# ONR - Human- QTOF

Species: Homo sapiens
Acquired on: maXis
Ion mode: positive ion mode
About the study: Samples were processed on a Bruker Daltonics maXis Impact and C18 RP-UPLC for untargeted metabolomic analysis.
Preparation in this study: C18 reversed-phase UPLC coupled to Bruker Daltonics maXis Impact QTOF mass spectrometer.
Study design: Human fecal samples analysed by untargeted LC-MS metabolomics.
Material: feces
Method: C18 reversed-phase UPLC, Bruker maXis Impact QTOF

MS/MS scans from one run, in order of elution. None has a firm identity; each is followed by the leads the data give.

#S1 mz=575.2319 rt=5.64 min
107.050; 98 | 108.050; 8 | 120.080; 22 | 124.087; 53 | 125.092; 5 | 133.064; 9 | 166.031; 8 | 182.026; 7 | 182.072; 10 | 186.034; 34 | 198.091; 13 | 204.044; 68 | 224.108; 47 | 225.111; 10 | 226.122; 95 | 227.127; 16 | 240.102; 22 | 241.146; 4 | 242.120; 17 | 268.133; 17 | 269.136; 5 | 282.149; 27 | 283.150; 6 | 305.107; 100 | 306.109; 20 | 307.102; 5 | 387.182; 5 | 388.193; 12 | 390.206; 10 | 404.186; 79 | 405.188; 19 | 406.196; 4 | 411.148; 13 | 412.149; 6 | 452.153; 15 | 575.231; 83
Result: Fragments with one fitting formula: 124.087 C6H10N3+, 107.050 C7H7O+.

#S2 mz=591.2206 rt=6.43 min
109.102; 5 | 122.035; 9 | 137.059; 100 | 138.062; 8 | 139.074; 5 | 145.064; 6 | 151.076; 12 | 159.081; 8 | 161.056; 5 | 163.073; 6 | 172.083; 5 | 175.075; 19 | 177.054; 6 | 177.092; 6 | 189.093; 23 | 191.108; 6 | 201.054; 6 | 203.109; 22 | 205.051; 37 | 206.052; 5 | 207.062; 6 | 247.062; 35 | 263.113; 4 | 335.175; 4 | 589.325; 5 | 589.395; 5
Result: Fragments with one fitting formula: 151.076 C9H11O2+, 122.035 C5H4N3O+.

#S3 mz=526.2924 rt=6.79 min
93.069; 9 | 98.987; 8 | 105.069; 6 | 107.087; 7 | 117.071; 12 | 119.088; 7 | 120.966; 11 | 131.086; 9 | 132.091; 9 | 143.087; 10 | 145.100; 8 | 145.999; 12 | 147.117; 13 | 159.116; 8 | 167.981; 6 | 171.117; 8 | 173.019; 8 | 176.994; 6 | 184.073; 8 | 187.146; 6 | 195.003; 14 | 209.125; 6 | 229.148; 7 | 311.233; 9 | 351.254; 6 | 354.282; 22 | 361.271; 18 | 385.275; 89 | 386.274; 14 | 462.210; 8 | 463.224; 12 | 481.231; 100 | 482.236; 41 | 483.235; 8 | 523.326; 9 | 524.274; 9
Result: Composition C27H45NO7P+; not identified further. A better scan would help confirm this.

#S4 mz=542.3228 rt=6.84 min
86.096; 8 "C5H12N+" | 104.107; 32 "C5H14NO+" | 121.101; 3 | 123.041; 2 | 124.999; 13 | 146.983; 12 "C2H5NaO4P+" | 184.073; 100 | 185.077; 5 | 200.954; 2 | 233.080; 3 | 337.279; 8 | 439.224; 3 | 483.249; 62 "C23H41NaO7P+" | 484.252; 13 | 485.256; 4 | 526.331; 3 | 542.319; 6 "C26H50NNaO7P+ (precursor)"
Result: Ion formula probably C26H50NNaO7P+. Likely class: Glycerophospholipids. (p = 0.87)

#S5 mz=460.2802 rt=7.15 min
120.966; 6 | 145.998; 4 "C2H6NNaO3P+" | 176.992; 40 "C3H7NaO5P+" | 195.003; 5 "C3H9NaO6P+" | 266.286; 3 | 337.270; 7 | 399.228; 10 "C19H37NaO5P+" | 400.230; 2 | 417.238; 100 "C19H39NaO6P+" | 418.241; 22 | 419.255; 13 | 433.203; 2 | 451.217; 2 | 460.281; 9 "C21H44NNaO6P+ (precursor)"
Result: A weak lead: LPE O-16:1, C21H44NO6P, [M+Na]+. (p = 0.54)

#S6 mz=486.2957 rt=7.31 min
140.068; 7 "C5H11NNaO2+" | 146.001; 4 "C4H5NO3P+" | 176.992; 42 "C3H7NaO5P+" | 184.073; 4 | 195.003; 11 "C3H9NaO6P+" | 327.293; 7 | 371.168; 6 | 383.159; 7 | 401.172; 6 | 419.184; 9 | 425.241; 6 | 437.187; 7 | 443.253; 100 "C21H41NaO6P+" | 444.255; 27 | 445.262; 9 | 447.250; 13 | 486.297; 8 "C23H46NNaO6P+ (precursor)"
Result: Likely the lipid LPE O-18:2 (C23H46NO6P, [M+Na]+). (p = 0.86)

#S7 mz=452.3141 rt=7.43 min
155.010; 7 "C3H8O5P+" | 280.300; 100 "C19H38N+" | 281.303; 21 | 282.307; 5 | 298.311; 23 "C19H40NO+" | 299.314; 5 | 378.277; 9 "C19H41NO4P+" | 434.299; 2 | 437.200; 2 | 452.313; 9 "C22H47NO6P+ (precursor)"
Result: A weak lead: LPE O-17:1, C22H46NO6P, [M+H]+. (p = 0.63)

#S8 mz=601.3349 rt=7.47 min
85.101; 3 | 95.086; 2 | 97.101; 2 | 98.984; 4 "H4O4P+" | 155.009; 11 | 261.038; 3 | 267.269; 5 "C18H35O+" | 341.305; 100 "C21H41O3+" | 342.309; 25 | 343.309; 2 | 399.286; 3 | 477.227; 2 | 599.387; 6
Result: Likely the lipid LPI 18:0 (C27H53O12P, [M+H]+). (p = 0.77)

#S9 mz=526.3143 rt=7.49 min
88.040; 8 "C3H6NO2+" | 95.087; 2 | 98.984; 8 "H4O4P+" | 106.050; 3 | 109.102; 2 | 155.010; 16 "C3H8O5P+" | 173.021; 9 "C3H10O6P+" | 184.073; 28 "C5H15NO4P+" | 267.269; 4 | 341.306; 100 "C21H41O3+" | 342.310; 24 | 343.313; 3 | 354.300; 11 "C21H40NO3+" | 355.304; 3 | 421.272; 4
Result: A weak lead: LPS 18:0, C24H48NO9P, [M+H]+. (p = 0.57)

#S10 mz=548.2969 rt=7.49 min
109.100; 3 | 120.967; 9 | 123.117; 2 | 146.982; 15 "C2H5NaO4P+" | 176.992; 3 | 189.988; 5 "C3H6NNaO5P+" | 195.003; 13 "C3H9NaO6P+" | 207.998; 26 "C3H8NNaO6P+" | 208.999; 2 | 282.039; 5 | 341.305; 63 "C21H41O3+" | 342.309; 16 | 343.311; 4 | 367.320; 3 | 381.298; 6 "C21H42NaO4+" | 382.302; 2 | 443.254; 29 "C21H41NaO6P+" | 444.259; 7 | 461.264; 100 "C21H43NaO7P+" | 462.267; 22 | 463.266; 4 | 477.227; 2 | 487.282; 9 "C23H45NaO7P+" | 488.291; 4 | 530.288; 2 | 545.341; 5 | 546.352; 6 | 548.297; 31 "C24H48NNaO9P+ (precursor)"
Result: A weak lead: LPS 18:0, C24H48NO9P, [M+Na]+. (p = 0.59)

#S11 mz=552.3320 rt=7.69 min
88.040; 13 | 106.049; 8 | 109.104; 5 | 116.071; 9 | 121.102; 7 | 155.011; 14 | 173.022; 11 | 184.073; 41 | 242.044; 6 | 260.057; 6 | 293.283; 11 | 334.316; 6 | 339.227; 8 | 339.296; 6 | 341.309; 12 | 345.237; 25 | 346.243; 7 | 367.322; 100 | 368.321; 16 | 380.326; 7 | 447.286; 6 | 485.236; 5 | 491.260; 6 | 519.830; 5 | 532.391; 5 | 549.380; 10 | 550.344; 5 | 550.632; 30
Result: Fragments with one fitting formula: 121.102 C9H13+, 116.071 C5H10NO2+, 88.040 C3H6NO2+.

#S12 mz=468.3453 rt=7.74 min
98.984; 4 "H4O4P+" | 155.010; 8 "C3H8O5P+" | 294.316; 100 "C20H40N+" | 295.319; 20 | 296.322; 2 | 312.326; 26 "C20H42NO+" | 313.329; 6 | 392.292; 6 "C20H43NO4P+" | 448.320; 6 | 466.329; 9
Result: Likely the lipid LPE O-18:0 (C23H50NO6P, [M+H]+). (p = 0.89)

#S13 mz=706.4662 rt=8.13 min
86.096; 2 | 125.004; 2 | 184.073; 100 "C5H15NO4P+" | 185.075; 6 | 317.208; 3 | 703.419; 2 | 706.464; 10 "C36H69NO10P+ (precursor)"
Result: Composition C36H69NO10P+; not identified further. Likely class: Glycerophospholipids. (p = 0.98)

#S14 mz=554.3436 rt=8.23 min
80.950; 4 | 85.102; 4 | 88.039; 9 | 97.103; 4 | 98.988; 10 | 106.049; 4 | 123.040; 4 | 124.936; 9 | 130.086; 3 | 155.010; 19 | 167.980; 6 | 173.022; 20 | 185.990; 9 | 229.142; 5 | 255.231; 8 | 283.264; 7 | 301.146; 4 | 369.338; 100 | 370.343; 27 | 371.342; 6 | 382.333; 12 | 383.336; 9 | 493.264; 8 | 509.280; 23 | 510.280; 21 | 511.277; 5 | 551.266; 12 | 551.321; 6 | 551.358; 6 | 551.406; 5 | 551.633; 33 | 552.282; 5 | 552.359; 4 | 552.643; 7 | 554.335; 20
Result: Ion formula probably C26H53NO9P+.

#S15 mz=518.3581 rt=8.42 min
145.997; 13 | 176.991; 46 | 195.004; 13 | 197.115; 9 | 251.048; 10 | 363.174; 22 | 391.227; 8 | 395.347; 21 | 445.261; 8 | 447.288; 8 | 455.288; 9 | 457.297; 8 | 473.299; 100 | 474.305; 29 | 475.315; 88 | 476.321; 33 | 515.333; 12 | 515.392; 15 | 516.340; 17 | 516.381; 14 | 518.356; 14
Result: Composition C25H54NNaO6P+; not identified further. This ion alone may not settle the call.

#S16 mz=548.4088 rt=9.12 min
81.069; 3 | 98.985; 3 | 109.100; 3 | 123.042; 3 | 155.010; 9 "C3H8O5P+" | 159.117; 3 | 165.092; 3 | 183.062; 3 | 191.102; 3 | 223.090; 3 | 233.076; 5 | 267.117; 4 | 289.105; 3 | 298.348; 10 "C20H44N+" | 299.352; 5 | 349.266; 3 | 376.395; 100 "C26H50N+" | 377.397; 24 | 378.401; 6 | 394.405; 50 "C26H52NO+" | 395.405; 11 | 474.371; 6 "C26H53NO4P+" | 503.350; 15 "C27H52O6P+" | 504.352; 7 | 530.398; 11 "C29H57NO5P+" | 532.413; 3 | 545.341; 22 | 546.351; 11 | 546.407; 8 | 546.489; 3 | 548.408; 33 "C29H59NO6P+ (precursor)"
Result: Likely the lipid LPE O-24:2 (C29H58NO6P, [M+H]+). (p = 0.78)
